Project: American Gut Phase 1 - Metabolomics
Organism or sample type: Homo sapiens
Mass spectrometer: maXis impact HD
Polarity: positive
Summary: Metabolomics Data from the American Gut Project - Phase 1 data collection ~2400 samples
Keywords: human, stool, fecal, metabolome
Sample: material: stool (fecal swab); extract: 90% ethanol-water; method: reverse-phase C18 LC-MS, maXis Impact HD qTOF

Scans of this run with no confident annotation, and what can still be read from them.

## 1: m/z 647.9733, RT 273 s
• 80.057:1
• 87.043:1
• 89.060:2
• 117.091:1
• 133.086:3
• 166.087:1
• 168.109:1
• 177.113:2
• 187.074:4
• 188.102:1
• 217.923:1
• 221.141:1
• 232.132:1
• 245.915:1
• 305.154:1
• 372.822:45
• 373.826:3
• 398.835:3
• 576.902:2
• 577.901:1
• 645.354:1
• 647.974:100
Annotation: Reads as inorganic or metal-containing ion.

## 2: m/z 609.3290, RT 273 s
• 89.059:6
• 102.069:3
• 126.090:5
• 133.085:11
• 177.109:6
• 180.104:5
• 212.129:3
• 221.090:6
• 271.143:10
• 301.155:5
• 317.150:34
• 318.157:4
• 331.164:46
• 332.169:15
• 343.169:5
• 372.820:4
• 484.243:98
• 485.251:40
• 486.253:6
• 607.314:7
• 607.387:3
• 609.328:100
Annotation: C33H45N4O7+; most likely C33H44N4O7 as [M+H]+. No structure assigned. A better scan would help confirm this.

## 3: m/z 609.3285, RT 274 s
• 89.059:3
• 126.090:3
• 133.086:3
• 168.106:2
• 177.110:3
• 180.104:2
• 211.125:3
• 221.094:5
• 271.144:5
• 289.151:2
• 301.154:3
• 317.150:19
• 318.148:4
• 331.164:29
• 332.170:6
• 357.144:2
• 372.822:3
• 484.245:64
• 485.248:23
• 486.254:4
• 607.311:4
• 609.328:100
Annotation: C33H45N4O7+; most likely C33H44N4O7 as [M+H]+. No structure assigned. A better scan would help confirm this.

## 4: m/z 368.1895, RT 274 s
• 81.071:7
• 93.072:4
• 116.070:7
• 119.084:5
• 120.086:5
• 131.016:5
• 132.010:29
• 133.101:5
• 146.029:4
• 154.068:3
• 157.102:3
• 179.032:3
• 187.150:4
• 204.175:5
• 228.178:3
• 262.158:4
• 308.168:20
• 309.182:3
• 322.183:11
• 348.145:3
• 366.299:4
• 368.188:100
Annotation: Best ion formula, uncertain: C19H30NO4S+.
Chance of each structure: Propargite, C#CCOS(=O)OC1CCCCC1Oc1ccc(C(C)(C)C)cc1 as [M+NH4]+ (0.25); CC12CCC3C(CC=C4CC(OS(N)(=O)=O)CCC43C)C1CCC2=O as [M+H]+ (0.07); other (0.68)

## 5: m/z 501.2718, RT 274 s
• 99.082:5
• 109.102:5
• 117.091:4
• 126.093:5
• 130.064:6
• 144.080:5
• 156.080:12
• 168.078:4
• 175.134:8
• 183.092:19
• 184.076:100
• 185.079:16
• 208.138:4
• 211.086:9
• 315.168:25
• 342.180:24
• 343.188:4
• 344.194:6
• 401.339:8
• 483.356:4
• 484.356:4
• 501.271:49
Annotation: Fragments with one fitting formula: 156.080 C11H10N+, 144.080 C10H10N+.

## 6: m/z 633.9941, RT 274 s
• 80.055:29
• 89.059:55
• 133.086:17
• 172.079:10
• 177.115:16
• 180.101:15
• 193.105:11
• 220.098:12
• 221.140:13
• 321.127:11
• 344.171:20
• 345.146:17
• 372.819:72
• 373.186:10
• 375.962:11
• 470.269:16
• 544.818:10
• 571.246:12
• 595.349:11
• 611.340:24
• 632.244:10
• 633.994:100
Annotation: Fragments with one fitting formula: 133.086 C6H13O3+, 89.059 C4H9O2+.

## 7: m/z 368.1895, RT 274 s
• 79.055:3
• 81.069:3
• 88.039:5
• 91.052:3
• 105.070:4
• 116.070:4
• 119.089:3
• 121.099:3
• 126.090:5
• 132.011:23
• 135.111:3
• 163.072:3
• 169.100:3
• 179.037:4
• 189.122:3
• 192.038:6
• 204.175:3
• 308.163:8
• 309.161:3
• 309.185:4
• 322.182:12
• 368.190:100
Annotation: C19H30NO4S+; most likely C19H29NO4S as [M+H]+. No structure assigned. A better scan would help confirm this.

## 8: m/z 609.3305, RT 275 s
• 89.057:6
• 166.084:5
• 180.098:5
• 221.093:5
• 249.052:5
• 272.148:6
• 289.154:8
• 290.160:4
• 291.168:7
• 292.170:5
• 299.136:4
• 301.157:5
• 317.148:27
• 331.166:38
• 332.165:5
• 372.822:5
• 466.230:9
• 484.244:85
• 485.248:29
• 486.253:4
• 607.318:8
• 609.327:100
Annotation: Best ion formula, uncertain: C33H45N4O7+. A better scan would help confirm this.

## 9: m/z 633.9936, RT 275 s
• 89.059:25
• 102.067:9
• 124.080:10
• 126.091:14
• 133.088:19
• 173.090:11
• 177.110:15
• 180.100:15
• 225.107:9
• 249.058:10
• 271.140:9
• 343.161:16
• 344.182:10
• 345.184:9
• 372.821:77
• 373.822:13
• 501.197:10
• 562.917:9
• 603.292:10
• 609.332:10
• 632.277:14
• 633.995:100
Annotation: Fragments with one fitting formula: 126.091 C7H12NO+, 89.059 C4H9O2+.

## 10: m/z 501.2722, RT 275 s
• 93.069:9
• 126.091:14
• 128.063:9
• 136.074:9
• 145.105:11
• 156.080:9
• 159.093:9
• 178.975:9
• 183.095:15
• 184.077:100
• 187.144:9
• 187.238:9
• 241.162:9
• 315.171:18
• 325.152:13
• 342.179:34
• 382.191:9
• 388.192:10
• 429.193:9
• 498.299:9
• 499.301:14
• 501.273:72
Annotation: Fragments with one fitting formula: 156.080 C11H10N+, 126.091 C7H12NO+, 93.069 C7H9+.

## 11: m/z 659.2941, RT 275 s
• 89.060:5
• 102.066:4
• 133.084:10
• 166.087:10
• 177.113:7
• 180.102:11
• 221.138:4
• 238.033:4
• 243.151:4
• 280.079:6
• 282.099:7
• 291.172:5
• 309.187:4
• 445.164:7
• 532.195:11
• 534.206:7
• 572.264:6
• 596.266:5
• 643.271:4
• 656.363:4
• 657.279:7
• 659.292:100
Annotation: Fragments with one fitting formula: 102.066 C3H8N3O+, 89.060 C4H9O2+.

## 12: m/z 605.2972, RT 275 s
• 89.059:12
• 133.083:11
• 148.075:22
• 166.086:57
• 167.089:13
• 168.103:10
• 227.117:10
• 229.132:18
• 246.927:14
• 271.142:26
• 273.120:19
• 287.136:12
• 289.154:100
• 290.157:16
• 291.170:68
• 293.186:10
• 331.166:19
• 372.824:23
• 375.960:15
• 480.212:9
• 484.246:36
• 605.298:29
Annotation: C33H41N4O7+; most likely C33H40N4O7 as [M+H]+. No structure assigned. Likely class: Tetrapyrroles and derivatives.

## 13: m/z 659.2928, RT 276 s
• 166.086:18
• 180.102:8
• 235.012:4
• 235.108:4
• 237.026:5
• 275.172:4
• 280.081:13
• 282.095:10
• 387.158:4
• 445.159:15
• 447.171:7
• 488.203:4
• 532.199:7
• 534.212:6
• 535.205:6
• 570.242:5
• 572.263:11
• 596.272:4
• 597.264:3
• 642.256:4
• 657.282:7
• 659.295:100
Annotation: Fragments with one fitting formula: 166.086 C9H12NO2+.

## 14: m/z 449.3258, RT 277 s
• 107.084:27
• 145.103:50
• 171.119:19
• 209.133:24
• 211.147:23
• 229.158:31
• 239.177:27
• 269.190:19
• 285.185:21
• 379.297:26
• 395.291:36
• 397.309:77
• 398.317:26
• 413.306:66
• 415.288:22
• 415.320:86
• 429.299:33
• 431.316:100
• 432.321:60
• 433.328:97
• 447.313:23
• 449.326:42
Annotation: Fragment formulas: 431.316 C27H43O4+, 229.158 C16H21O+, 211.147 C16H19+, 209.133 C16H17+. Ion formula C27H45O5+; adduct and structure open.

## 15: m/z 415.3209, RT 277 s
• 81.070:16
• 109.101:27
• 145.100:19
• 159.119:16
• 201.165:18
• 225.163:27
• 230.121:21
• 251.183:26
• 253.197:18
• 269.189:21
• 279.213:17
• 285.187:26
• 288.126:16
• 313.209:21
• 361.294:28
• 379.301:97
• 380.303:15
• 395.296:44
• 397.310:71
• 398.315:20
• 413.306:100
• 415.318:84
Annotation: Fragments: 397.310 C27H41O2+, 225.163 C17H21+, 109.101 C8H13+. Ion formula C27H43O3+; adduct and structure open.

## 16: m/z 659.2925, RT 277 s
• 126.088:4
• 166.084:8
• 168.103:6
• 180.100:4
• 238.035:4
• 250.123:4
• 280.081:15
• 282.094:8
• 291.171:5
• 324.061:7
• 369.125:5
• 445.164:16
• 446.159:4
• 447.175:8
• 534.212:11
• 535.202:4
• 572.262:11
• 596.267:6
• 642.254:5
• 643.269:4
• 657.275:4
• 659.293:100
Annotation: Unknown.

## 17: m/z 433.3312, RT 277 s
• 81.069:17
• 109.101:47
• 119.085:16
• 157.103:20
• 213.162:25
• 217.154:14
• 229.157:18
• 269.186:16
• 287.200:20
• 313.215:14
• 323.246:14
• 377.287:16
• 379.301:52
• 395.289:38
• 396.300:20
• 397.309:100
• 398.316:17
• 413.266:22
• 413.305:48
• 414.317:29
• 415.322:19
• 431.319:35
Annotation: Mass differences fit 2 H2O to 397.309. Fragments with one fitting formula: 119.085 C9H11+, 109.101 C8H13+, 81.069 C6H9+.

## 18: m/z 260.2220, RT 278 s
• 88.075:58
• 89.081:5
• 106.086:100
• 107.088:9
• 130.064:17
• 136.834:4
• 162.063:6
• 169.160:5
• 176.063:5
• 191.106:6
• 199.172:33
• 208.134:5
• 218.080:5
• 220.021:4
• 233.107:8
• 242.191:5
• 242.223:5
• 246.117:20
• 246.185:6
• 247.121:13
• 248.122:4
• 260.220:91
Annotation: Best ion formula, uncertain: C14H30NO3+. A better scan would help confirm this.
Chance of each structure for C14H29NO3 [M+H]+: N-[2-(2-hydroxyethoxy)ethyl]decanamide, CCCCCCCCCC(=O)NCCOCCO (0.29); other (0.71)

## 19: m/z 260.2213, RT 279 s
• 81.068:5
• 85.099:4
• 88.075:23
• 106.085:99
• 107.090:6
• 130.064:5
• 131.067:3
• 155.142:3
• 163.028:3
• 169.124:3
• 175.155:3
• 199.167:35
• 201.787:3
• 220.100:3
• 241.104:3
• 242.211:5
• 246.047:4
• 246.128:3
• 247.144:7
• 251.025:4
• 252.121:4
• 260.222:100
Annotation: C14H30NO3+; most likely C14H29NO3 as [M+H]+. No structure assigned. A better scan would help confirm this.
Chance of each structure for C14H29NO3 [M+H]+: N-[2-(2-hydroxyethoxy)ethyl]decanamide, CCCCCCCCCC(=O)NCCOCCO (0.09); other (0.91)

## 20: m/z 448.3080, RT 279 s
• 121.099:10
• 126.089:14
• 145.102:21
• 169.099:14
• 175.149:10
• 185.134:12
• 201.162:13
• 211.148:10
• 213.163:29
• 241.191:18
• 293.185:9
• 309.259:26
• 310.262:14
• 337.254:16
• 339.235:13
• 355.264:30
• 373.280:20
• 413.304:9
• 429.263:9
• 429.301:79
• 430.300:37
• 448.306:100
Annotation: Ion formula C26H42NO5+; adduct and structure open. A better scan would help confirm this.

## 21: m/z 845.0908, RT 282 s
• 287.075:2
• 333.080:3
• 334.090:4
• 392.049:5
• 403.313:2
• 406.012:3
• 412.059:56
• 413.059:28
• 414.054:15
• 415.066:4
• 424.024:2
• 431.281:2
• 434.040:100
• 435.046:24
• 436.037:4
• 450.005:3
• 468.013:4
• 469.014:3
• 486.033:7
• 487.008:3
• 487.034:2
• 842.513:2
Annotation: Best ion formula, uncertain: C34H24F6N6NaO8S2+.

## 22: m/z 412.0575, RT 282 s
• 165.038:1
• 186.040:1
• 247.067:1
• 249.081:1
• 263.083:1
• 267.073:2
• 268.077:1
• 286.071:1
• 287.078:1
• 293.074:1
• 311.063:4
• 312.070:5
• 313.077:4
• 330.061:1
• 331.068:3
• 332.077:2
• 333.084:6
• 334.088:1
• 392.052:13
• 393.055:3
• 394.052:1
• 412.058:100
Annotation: Assigned ions: 392.052 C17H12F2N3O4S+, 333.084 C17H12F3N2O2+, 331.068 C17H10F3N2O2+, 287.078 C16H10F3N2+. [M+H]+ of C17H12F3N3O4S, probably Carboxylic acid celecoxib, NS(=O)(=O)c1ccc(-n2nc(C(F)(F)F)cc2-c2ccc(C(=O)O)cc2)cc1. Likely class: Azoles.
Chance of each structure for C17H12F3N3O4S [M+H]+: Carboxylic acid celecoxib, NS(=O)(=O)c1ccc(-n2nc(C(F)(F)F)cc2-c2ccc(C(=O)O)cc2)cc1 (0.82); other (0.18)
